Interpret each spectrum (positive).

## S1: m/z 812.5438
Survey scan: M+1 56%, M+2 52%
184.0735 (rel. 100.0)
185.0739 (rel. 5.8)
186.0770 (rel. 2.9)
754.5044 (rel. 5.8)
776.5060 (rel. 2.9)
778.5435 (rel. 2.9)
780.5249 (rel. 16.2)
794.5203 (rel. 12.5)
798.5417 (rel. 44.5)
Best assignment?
A weak lead: PC 36:5;O2, C44H78NO10P, [M+H]+. (p = 0.61). Eluted at 2.2 min.
Annotated peaks: 798.5417 C43H77NO10P+ (CH2 lost); 780.5249 C43H75NO9P+ (CH4O lost); 754.5044 C41H73NO9P+ (C3H6O lost); 184.0735 C5H15NO4P+

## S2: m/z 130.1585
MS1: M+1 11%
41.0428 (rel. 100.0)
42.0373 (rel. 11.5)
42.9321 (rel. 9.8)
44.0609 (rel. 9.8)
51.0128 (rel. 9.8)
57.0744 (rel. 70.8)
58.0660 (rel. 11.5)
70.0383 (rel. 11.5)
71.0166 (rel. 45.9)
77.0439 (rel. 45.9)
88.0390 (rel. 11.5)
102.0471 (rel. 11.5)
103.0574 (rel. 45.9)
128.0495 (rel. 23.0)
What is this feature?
Composition C8H20N+; not identified further. Some main peaks are unassigned, so the spectrum may be mixed. Eluted at 2.2 min.

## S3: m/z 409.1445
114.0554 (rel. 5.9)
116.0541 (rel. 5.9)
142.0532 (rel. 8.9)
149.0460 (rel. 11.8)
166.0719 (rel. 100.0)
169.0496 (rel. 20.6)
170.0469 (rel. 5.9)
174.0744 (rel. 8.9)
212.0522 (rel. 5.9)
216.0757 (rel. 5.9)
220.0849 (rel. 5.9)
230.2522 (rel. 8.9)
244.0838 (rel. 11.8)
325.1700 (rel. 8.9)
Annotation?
Candidate ion formulas, none certain: C19H25N2O6S+ (87% of fragment height). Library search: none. Eluted at 2.2 min.

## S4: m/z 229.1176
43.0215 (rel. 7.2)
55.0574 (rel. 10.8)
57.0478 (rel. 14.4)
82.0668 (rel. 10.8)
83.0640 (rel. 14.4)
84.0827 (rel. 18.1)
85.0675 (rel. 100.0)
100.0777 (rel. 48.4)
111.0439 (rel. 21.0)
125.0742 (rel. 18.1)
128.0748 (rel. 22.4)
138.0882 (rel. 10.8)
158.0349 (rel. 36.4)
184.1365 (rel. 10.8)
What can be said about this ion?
Neutral losses: C5H7NO3 to 100.0777. Fragments with one fitting formula: 100.0777 C5H10NO+, 84.0827 C5H10N+. Formula: undetermined. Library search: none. Eluted at 2.2 min.

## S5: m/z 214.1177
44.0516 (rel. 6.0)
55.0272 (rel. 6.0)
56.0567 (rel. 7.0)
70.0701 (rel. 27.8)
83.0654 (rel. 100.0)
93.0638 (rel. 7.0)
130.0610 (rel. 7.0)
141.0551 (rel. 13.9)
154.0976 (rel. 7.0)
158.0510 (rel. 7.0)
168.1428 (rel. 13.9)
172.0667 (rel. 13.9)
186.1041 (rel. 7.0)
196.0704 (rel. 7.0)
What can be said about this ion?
Best ion formula, uncertain: C9H16N3O3+. This spectrum alone may not be enough to confirm it. Some main peaks are unassigned, so the spectrum may be mixed. Eluted at 2.1 min.

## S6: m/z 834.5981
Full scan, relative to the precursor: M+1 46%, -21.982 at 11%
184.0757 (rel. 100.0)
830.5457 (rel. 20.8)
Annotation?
C48H85NO8P+; most likely C48H84NO8P as [M+H]+. No structure assigned. Likely class: Glycerophospholipids. (p = 0.84). Eluted at 2.1 min.

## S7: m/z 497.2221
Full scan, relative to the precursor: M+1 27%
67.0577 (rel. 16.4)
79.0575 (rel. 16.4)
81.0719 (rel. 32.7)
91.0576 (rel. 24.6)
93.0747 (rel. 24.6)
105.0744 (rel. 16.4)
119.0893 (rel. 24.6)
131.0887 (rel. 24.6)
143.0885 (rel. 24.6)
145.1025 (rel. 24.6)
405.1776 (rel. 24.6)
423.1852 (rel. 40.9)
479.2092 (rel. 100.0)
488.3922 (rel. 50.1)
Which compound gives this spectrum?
Fragments with one fitting formula: 145.1025 C11H13+, 81.0719 C6H9+. Formula: undetermined. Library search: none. Eluted at 2.1 min.

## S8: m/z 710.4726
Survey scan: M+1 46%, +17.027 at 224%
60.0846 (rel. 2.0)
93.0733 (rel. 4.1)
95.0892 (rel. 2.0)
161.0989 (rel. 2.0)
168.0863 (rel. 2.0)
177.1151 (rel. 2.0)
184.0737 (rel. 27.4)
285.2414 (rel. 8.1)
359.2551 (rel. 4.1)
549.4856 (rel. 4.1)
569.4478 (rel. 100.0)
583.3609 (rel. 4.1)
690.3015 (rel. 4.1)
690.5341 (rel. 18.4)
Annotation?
Best ion formula, uncertain: C39H69NO8P+. This spectrum alone may not be enough to confirm it. Eluted at 2.2 min.

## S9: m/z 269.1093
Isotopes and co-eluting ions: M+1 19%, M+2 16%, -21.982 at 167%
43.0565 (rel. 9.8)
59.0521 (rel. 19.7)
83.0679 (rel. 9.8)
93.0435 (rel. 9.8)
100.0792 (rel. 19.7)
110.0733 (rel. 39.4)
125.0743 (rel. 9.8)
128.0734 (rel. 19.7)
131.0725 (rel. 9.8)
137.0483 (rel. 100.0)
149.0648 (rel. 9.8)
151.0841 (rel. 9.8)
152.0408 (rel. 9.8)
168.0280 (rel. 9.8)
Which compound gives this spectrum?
Formula: undetermined. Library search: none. Eluted at 2.2 min.

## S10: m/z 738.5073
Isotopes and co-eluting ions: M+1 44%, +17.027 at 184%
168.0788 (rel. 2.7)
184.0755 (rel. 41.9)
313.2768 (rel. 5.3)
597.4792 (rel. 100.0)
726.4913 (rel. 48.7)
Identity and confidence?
Best ion formula, uncertain: C41H73NO8P+. A better scan would help confirm this. Eluted at 2.2 min.

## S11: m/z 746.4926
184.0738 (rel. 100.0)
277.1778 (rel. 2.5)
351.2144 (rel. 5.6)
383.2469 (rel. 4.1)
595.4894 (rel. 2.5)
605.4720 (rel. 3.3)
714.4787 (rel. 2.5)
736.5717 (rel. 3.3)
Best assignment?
Best ion formula, uncertain: C37H74NNaO10P+. This ion alone may not settle the call. (p = 0.79). Eluted at 2.2 min.

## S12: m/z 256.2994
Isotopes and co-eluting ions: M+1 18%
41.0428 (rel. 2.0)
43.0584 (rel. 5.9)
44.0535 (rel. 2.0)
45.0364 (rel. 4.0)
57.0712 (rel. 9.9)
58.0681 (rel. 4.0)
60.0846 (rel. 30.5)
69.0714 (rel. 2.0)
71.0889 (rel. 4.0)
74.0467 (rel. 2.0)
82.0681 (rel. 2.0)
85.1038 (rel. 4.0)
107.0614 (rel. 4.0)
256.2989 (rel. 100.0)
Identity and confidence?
Fragments with one fitting formula: 57.0712 C4H9+. Formula: undetermined. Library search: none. Eluted at 2.2 min.

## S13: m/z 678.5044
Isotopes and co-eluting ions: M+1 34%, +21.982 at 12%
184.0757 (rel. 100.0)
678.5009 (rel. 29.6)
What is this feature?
Probably PC 28:0, C36H72NO8P, as [M+H]+. (p = 0.90). Eluted at 2.1 min.

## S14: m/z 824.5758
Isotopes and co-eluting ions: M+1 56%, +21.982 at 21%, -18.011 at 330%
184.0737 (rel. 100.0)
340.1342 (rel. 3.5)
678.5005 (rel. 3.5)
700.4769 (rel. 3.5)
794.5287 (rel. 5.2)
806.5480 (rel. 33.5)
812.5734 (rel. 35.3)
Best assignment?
Probably PC 38:5;O, C46H82NO9P, as [M+H]+. (p = 0.75). Eluted at 2.2 min.
Annotated peaks: 184.0737 C5H15NO4P+

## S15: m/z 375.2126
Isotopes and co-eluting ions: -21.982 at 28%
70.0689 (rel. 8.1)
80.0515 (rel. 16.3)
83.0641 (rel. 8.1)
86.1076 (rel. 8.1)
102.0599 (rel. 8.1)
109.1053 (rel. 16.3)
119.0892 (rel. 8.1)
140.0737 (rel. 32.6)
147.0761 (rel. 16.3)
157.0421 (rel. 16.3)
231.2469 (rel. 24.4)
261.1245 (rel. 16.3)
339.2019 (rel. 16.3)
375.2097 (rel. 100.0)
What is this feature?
Fragments with one fitting formula: 147.0761 C5H11N2O3+, 80.0515 C5H6N+. Formula: undetermined. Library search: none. Eluted at 2.2 min.

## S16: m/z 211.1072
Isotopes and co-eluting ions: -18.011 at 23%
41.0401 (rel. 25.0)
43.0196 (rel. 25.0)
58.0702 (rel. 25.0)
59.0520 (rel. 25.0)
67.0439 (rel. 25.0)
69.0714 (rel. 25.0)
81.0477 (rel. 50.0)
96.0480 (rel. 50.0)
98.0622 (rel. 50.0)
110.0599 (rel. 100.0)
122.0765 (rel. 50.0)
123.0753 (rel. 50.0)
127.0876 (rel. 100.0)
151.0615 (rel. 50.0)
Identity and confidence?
Fragments with one fitting formula: 98.0622 C5H8NO+, 69.0714 C5H9+, 43.0196 C2H3O+, 41.0401 C3H5+. Formula: undetermined. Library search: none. Eluted at 2.2 min.

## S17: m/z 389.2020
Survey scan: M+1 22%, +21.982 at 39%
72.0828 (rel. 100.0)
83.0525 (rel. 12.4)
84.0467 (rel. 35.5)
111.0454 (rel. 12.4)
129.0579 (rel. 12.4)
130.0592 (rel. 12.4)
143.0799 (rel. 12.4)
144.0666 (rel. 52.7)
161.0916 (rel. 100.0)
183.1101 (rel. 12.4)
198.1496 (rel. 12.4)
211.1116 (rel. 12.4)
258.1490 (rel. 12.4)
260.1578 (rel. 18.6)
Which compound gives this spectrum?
Fragments with one fitting formula: 72.0828 C4H10N+. Formula: undetermined. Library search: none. Eluted at 2.2 min.

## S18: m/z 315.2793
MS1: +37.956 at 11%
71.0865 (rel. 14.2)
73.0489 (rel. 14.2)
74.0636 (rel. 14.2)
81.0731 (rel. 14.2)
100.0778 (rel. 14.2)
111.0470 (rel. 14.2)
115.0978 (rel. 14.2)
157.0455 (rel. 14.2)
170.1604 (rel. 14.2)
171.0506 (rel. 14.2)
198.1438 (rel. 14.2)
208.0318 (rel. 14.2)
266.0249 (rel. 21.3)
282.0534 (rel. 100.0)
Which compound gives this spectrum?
Fragments with one fitting formula: 100.0778 C5H10NO+, 71.0865 C5H11+. Formula: undetermined. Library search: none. Eluted at 2.2 min.

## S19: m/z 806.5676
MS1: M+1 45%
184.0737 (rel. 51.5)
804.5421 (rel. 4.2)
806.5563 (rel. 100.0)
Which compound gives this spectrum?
C46H81NO8P+; most likely C46H80NO8P as [M+H]+. No structure assigned. Likely class: Glycerophospholipids. (p = 0.82). Eluted at 2.1 min.
Annotated peaks: 184.0737 C5H15NO4P+

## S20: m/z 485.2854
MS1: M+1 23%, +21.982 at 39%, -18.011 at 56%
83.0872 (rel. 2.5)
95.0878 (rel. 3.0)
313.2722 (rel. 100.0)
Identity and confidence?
Composition C22H46O9P+; not identified further. This ion alone may not settle the call. Eluted at 2.1 min.

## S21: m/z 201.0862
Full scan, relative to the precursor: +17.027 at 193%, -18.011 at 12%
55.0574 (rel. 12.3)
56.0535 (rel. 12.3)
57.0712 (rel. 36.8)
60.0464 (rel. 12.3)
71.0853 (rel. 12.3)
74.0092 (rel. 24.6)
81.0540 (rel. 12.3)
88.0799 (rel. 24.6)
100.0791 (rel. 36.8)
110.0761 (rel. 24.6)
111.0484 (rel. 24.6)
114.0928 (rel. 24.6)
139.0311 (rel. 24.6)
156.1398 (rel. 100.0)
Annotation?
Fragments with one fitting formula: 71.0853 C5H11+, 60.0464 C2H6NO+. Formula: undetermined. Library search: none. Eluted at 2.2 min.

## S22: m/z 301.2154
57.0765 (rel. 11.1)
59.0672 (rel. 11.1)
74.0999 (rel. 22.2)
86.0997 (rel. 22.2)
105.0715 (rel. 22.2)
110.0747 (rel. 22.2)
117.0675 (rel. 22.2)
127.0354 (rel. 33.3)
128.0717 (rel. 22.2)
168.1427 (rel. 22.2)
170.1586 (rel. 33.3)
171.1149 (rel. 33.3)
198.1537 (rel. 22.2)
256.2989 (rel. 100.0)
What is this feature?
Best ion formula, uncertain: C20H29O2+. Some main peaks are unassigned, so the spectrum may be mixed. Eluted at 2.2 min.

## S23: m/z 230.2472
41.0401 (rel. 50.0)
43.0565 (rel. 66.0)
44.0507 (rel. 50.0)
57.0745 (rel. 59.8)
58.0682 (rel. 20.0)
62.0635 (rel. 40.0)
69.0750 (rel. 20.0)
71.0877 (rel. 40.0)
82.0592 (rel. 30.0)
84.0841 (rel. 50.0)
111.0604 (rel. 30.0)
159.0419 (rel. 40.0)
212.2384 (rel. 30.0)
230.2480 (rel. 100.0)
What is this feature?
Best ion formula, uncertain: C14H32NO+. Some main peaks are unassigned, so the spectrum may be mixed. Eluted at 2.1 min.

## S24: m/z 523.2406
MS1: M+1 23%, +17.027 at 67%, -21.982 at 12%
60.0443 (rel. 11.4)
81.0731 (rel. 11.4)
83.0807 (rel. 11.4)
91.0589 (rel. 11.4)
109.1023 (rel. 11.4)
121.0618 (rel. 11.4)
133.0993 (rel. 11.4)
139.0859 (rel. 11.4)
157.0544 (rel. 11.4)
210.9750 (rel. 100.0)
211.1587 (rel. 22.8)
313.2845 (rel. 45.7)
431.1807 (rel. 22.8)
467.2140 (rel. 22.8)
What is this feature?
Fragments with one fitting formula: 109.1023 C8H13+, 60.0443 C2H6NO+. Formula: undetermined. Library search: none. Eluted at 2.2 min.

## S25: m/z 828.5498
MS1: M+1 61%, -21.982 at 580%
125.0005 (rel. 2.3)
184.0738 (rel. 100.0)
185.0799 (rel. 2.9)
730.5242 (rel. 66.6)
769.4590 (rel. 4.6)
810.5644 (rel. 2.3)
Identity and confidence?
Best ion formula, uncertain: C46H80NNaO8P+. Likely class: Glycerophospholipids. This ion alone may not settle the call. (p = 0.81). Eluted at 2.1 min.

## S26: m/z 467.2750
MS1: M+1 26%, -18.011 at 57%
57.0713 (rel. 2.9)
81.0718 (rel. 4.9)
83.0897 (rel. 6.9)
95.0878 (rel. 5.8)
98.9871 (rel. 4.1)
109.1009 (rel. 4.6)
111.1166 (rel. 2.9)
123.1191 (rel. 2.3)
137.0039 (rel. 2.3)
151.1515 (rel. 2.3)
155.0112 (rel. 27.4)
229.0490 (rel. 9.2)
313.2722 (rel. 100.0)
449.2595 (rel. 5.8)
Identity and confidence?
Composition C22H44O8P+; not identified further. This ion alone may not settle the call. Eluted at 2.1 min.

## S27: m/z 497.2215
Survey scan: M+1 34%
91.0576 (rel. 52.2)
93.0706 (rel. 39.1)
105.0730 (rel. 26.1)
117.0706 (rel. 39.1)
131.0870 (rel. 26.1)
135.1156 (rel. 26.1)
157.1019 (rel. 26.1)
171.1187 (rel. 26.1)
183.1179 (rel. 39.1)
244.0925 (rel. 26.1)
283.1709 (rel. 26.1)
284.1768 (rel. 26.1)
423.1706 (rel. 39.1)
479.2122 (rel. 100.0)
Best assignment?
Fragments with one fitting formula: 171.1187 C13H15+, 131.0870 C10H11+, 93.0706 C7H9+. Formula: undetermined. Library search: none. Eluted at 2.2 min.

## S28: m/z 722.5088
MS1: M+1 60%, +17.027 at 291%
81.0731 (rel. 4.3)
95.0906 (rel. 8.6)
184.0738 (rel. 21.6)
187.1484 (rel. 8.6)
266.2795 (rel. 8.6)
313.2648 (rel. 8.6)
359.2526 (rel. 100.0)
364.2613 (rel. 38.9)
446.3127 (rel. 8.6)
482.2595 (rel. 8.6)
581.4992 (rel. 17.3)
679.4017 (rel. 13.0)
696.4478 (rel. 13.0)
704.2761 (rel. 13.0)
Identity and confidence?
Best ion formula, uncertain: C41H73NO7P+. Likely class: Glycerophospholipids. (p = 0.83). Eluted at 2.2 min.
Annotated peaks: 581.4992 C39H65O3+; 364.2613 C18H39NO4P+; 187.1484 C14H19+; 184.0738 C5H15NO4P+

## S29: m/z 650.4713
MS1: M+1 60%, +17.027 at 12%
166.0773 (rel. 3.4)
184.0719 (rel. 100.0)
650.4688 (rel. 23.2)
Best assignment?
Best ion formula, uncertain: C34H69NO8P+. Eluted at 2.2 min.

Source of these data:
Organism or sample type: Haliotis discus hannai
Acquired on: ABI Sciex 5600 TripleTOF
Study design: Juvenile Pacific abalone were acclimated at 10 °C or 30 °C for 62 days, then exposed to acute 31 °C heat stress. Hepatopancreas metabolomes were compared before and after heat exposure to study metabolic adaptation to heat.
Material: hepatopancreas
Acclimation: 30 °C for 62 days
Method: positive ion mode, HILIC
Treatment: 31 °C acute heat for 3 hours
Sample: heat exposure: group H exposure to 31°C for 3hours
Data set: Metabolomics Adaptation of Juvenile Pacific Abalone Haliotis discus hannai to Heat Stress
